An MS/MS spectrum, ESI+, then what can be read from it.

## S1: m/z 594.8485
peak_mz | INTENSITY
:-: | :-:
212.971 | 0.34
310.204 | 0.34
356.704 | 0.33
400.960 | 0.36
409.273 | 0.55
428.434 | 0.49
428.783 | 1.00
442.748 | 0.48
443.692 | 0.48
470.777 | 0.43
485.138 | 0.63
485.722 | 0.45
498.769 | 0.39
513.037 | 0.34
Reads as inorganic or metal-containing ion. Estimated probability 0.65. Elutes at 53.9 min.

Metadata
Sample origin: Homo sapiens
Mass spectrometer: Orbitrap Eclipse
Material: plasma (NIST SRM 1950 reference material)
Method: MS/MS in quadrupole linear ion trap
Dataset: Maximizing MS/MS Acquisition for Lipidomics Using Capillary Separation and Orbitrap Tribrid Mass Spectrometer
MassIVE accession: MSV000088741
